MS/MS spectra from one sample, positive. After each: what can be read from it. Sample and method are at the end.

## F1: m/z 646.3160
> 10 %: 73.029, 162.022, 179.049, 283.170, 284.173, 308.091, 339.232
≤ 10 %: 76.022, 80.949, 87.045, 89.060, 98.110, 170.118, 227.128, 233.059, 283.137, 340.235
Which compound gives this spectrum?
Low-mass fragments fit 73.029 C3H5O2+. Ranked ion formulas (unconfirmed): C33H48N3O8S+ 0.10. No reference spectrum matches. Eluted at 3.8 min.

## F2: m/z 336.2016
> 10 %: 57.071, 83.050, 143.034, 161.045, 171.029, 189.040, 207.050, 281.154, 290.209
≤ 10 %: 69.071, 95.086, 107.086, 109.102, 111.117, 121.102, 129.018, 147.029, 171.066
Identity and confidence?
Ion formula probably C15H30NO7+. The call may need more than this one scan. Eluted at 3.8 min.

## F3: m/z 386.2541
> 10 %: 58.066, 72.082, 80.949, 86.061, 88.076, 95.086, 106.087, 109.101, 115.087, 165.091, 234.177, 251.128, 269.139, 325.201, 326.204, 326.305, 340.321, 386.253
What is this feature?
Ion formula probably C20H36NO6+. (p = 0.53). Eluted at 3.7 min.
Peaks:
- 58.066: C3H8N+
- 72.082: C4H10N+
- 86.061: C4H8NO+
- 88.076: C4H10NO+
- 95.086: C7H11+
- 106.087: C4H12NO2+
- 109.101: C8H13+
- 165.091: C10H13O2+
- 269.139: C14H21O5+
- 325.201: C18H29O5+
- 386.253: C20H36NO6+ precursor

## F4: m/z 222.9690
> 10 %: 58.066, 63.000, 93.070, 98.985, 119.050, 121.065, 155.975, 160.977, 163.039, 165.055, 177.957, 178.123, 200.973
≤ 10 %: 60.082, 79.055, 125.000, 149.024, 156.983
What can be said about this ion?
The ion is C4H10Cl2O4P+. Much of the strong signal is not assigned to this ion. Eluted at 3.6 min.

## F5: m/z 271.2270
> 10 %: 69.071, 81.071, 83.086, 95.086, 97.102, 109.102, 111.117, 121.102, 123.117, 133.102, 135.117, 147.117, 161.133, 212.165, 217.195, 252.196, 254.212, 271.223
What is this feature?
Precursor loses 3 H2O to 217.195. Low-mass fragments fit 123.117 C9H15+, 111.117 C8H15+, 109.102 C8H13+, 97.102 C7H13+, 95.086 C7H11+, 83.086 C6H11+, 81.071 C6H9+, 69.071 C5H9+. No confident formula. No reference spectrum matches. Eluted at 3.6 min.

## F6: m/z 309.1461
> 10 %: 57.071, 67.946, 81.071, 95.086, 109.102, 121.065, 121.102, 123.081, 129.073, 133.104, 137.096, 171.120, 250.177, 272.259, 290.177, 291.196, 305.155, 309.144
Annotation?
Low-mass fragments fit 137.096 C9H13O+, 123.081 C8H11O+, 121.102 C9H13+, 121.065 C8H9O+, 109.102 C8H13+, 95.086 C7H11+, 81.071 C6H9+. No confident formula. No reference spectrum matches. Eluted at 3.7 min.

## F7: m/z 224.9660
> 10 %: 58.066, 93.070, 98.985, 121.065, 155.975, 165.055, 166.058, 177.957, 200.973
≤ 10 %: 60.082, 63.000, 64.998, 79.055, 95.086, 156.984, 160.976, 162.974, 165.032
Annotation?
Ion formula probably C4H10Cl2O4P+. The selected precursor is its M+2 isotope peak. Eluted at 3.6 min.

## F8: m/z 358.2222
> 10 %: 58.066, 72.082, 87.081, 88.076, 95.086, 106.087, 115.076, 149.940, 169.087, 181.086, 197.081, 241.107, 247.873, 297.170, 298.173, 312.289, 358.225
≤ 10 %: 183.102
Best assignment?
Ion formula probably C18H32NO6+. (p = 0.54). Eluted at 3.6 min.
Peaks:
- 58.066: C3H8N+
- 72.082: C4H10N+
- 87.081: C5H11O+
- 88.076: C4H10NO+
- 95.086: C7H11+
- 106.087: C4H12NO2+
- 115.076: C6H11O2+
- 169.087: C9H13O3+
- 181.086: C10H13O3+
- 183.102: C10H15O3+
- 197.081: C10H13O4+
- 241.107: C12H17O5+
- 297.170: C16H25O5+
- 358.225: C18H32NO6+ precursor

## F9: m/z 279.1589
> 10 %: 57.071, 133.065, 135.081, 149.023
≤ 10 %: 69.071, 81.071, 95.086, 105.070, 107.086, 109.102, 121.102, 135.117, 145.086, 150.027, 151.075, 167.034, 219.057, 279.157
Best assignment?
Likely formula C16H22O4 ([M+H]+, ion C16H23O4+). (p = 1.00). Eluted at 3.8 min.
Peaks:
- 57.071: C4H9+
- 95.086: C7H11+
- 133.065: C9H9O+
- 135.081: C9H11O+
- 149.023: C8H5O3+
- 279.157: C16H23O4+ precursor
Candidates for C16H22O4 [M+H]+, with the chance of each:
- Dibutyl phthalate, CCCCOC(=O)c1ccccc1C(=O)OCCCC (15%)
- CC(=O)OC(OC1CCOc2ccccc21)C(C)(C)C (4%)
- none of these (81%)

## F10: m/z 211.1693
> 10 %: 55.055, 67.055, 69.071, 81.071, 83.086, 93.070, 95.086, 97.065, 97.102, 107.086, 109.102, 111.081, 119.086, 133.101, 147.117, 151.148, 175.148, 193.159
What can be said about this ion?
Probably FA 13:1;O, C13H24O3, as [M+H-H2O]+. (p = 0.74). Eluted at 3.7 min.
Peaks:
- 55.055: C4H7+
- 67.055: C5H7+
- 69.071: C5H9+
- 81.071: C6H9+
- 83.086: C6H11+
- 93.070: C7H9+
- 95.086: C7H11+
- 97.065: C6H9O+
- 97.102: C7H13+
- 107.086: C8H11+
- 109.102: C8H13+
- 111.081: C7H11O+
- 133.101: C10H13+
- 147.117: C11H15+
- 151.148: C11H19+
- 175.148: C13H19+
- 193.159: C13H21O+

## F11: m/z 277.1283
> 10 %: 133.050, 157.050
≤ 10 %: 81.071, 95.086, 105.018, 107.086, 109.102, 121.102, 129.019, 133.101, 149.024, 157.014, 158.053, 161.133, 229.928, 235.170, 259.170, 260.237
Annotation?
Tentatively Triethyl citrate, CCOC(=O)CC(O)(CC(=O)OCC)C(=O)OCC (C12H20O7, [M+H]+). (p = 0.59). Eluted at 3.6 min.
Peaks:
- 129.019: C5H5O4+
- 133.050: C5H9O4+
- 149.024: C8H5O3+
- 157.050: C7H9O4+
Candidates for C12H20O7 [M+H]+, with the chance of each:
- Triethyl citrate, CCOC(=O)CC(O)(CC(=O)OCC)C(=O)OCC (59%)
- diethyl 3-hydroxy-3-(2-methoxyacetyl)pentanedioate, CCOC(=O)CC(O)(CC(=O)OCC)C(=O)COC (4%)
- none of these (37%)

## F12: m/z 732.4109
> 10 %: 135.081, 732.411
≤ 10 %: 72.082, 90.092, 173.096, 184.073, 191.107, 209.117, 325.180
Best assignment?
Low-mass fragments fit 135.081 C9H11O+, 90.092 C4H12NO+, 72.082 C4H10N+. No confident formula. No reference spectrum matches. Eluted at 3.6 min.

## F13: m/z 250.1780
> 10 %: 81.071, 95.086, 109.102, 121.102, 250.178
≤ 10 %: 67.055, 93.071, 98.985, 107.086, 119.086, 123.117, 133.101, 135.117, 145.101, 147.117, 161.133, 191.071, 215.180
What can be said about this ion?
Tentatively 13-aminotridec-8-enoic acid, NCCCCC=CCCCCCCC(=O)O or a related isomer (C13H25NO2, [M+Na]+). Another ion of the same compound would help confirm this. (p = 0.62). Eluted at 3.7 min.
Peaks:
- 67.055: C5H7+
- 81.071: C6H9+
- 93.071: C7H9+
- 95.086: C7H11+
- 107.086: C8H11+
- 109.102: C8H13+
- 119.086: C9H11+
- 121.102: C9H13+
- 123.117: C9H15+
- 133.101: C10H13+
- 135.117: C10H15+
- 145.101: C11H13+
- 147.117: C11H15+
- 161.133: C12H17+
- 250.178: C13H25NNaO2+ precursor

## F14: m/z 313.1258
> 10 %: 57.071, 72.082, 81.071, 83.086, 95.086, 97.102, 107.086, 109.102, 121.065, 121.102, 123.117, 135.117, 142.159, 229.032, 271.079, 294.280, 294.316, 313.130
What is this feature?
Ion formula probably C13H22NaO7+. The call may need more than this one scan. (p = 0.75). Eluted at 3.8 min.
Peaks:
- 57.071: C4H9+
- 81.071: C6H9+
- 83.086: C6H11+
- 95.086: C7H11+
- 97.102: C7H13+
- 107.086: C8H11+
- 109.102: C8H13+
- 121.065: C8H9O+
- 121.102: C9H13+
- 123.117: C9H15+
- 135.117: C10H15+
- 229.032: C7H10NaO7+
- 271.079: C10H16NaO7+
- 313.130: C13H22NaO7+ precursor

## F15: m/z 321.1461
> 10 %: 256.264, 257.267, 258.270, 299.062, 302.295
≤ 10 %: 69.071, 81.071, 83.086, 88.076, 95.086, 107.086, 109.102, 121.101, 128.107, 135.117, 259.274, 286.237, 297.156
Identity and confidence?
Low-mass fragments fit 109.102 C8H13+, 95.086 C7H11+, 88.076 C4H10NO+, 81.071 C6H9+. No confident formula. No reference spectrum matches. Eluted at 3.7 min.

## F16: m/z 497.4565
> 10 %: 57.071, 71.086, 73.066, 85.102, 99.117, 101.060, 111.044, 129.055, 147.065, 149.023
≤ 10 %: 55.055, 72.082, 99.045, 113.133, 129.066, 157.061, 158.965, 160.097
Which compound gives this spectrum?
Low-mass fragments fit 160.097 C7H14NO3+, 157.061 C6H9N2O3+, 129.066 C5H9N2O2+, 129.055 C6H9O3+, 113.133 C8H17+, 111.044 C6H7O2+, 101.060 C5H9O2+, 99.117 C7H15+, 99.045 C5H7O2+, 85.102 C6H13+, 73.066 C4H9O+, 71.086 C5H11+. No confident formula. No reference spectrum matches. Eluted at 3.7 min.

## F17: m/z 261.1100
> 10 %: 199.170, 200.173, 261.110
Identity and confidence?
Ion formula probably C13H18NaO4+. The call may need more than this one scan. Much of the strong signal is not assigned to this ion. Eluted at 3.7 min.

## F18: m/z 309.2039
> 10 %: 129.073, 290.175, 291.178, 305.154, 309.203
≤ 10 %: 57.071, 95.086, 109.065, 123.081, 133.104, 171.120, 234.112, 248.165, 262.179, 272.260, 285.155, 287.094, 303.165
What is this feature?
Ion formula probably C16H30NaO4+. The call may need more than this one scan. Much of the strong signal is not assigned to this ion. Eluted at 3.7 min.

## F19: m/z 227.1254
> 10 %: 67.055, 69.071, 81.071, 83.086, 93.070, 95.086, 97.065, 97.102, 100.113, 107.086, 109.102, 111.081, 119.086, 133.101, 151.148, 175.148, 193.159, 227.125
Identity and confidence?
Ion formula probably C10H20NaO4+. (p = 0.59). Eluted at 3.7 min.
Peaks:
- 67.055: C5H7+
- 69.071: C5H9+
- 81.071: C6H9+
- 83.086: C6H11+
- 93.070: C7H9+
- 95.086: C7H11+
- 97.065: C6H9O+
- 97.102: C7H13+
- 107.086: C8H11+
- 109.102: C8H13+
- 111.081: C7H11O+
- 119.086: C9H11+
- 133.101: C10H13+
- 227.125: C10H20NaO4+ precursor

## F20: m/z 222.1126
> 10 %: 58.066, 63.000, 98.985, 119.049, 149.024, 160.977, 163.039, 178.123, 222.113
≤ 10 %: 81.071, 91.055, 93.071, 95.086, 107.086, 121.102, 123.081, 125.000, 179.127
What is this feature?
Likely formula C12H15NO3 ([M+H]+, ion C12H16NO3+). (p = 0.82). Eluted at 3.6 min.
Peaks:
- 58.066: C3H8N+
- 81.071: C6H9+
- 91.055: C7H7+
- 93.071: C7H9+
- 95.086: C7H11+
- 107.086: C8H11+
- 119.049: C8H7O+
- 121.102: C9H13+
- 123.081: C8H11O+
- 149.024: C8H5O3+
- 163.039: C9H7O3+
- 178.123: C11H16NO+
- 222.113: C12H16NO3+ precursor

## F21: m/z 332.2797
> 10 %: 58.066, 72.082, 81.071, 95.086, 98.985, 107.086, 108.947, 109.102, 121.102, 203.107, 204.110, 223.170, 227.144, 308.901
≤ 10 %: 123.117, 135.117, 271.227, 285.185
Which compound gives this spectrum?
Ion formula probably C18H38NO4+. The call may need more than this one scan. Eluted at 3.6 min.

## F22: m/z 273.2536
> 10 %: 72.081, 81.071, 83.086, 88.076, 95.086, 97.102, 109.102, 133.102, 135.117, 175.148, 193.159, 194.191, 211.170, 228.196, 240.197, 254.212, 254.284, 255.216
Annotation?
Precursor loses C2H7N to 228.196. Low-mass fragments fit 97.102 C7H13+, 88.076 C4H10NO+, 83.086 C6H11+, 72.081 C4H10N+. Ranked ion formulas (unconfirmed): C15H33N2O2+ 0.15. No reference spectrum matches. Eluted at 3.7 min.

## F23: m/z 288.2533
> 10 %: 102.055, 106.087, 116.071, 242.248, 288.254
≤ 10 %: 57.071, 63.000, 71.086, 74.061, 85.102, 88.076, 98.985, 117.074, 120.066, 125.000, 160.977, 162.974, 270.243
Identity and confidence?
Tentatively 2-(dodecylamino)-3-hydroxybutanoic acid, CCCCCCCCCCCCNC(C(=O)O)C(C)O or a related isomer (C16H33NO3, [M+H]+). (p = 0.55). Eluted at 3.8 min.
Peaks:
- 57.071: C4H9+
- 71.086: C5H11+
- 74.061: C3H8NO+
- 85.102: C6H13+
- 88.076: C4H10NO+
- 102.055: C4H8NO2+
- 106.087: C4H12NO2+
- 116.071: C5H10NO2+
- 120.066: C4H10NO3+
- 242.248: C15H32NO+
- 270.243: C16H32NO2+
- 288.254: C16H34NO3+ precursor
Candidates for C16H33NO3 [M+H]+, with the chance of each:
- 2-(dodecylamino)-3-hydroxybutanoic acid, CCCCCCCCCCCCNC(C(=O)O)C(C)O (55%)
- none of these (45%)

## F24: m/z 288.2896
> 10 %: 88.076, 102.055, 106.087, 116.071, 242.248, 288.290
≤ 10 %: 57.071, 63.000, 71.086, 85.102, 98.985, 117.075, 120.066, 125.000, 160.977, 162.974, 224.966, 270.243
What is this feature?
The ion is C17H38NO2+. Eluted at 3.8 min.

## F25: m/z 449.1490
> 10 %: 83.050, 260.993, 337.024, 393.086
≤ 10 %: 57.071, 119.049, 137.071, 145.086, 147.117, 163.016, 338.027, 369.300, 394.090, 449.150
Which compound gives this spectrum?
Tentatively CC(C)(C)c1ccc(OP2(=O)OCC3(COP(=O)(O)OC3)CO2)c(C(C)(C)C)c1 (C19H30O8P2, [M+H]+). (p = 0.53). Eluted at 3.8 min.
Peaks:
- 57.071: C4H9+
- 83.050: C5H7O+
- 147.117: C11H15+
- 260.993: C5H11O8P2+
- 337.024: C11H15O8P2+
- 393.086: C15H23O8P2+
- 449.150: C19H31O8P2+ precursor
Candidates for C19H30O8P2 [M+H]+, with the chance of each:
- CC(C)(C)c1ccc(OP2(=O)OCC3(COP(=O)(O)OC3)CO2)c(C(C)(C)C)c1 (53%)
- none of these (47%)

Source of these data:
Instrument: Q Exactive Plus
Run details: run type: pooled QC
Title: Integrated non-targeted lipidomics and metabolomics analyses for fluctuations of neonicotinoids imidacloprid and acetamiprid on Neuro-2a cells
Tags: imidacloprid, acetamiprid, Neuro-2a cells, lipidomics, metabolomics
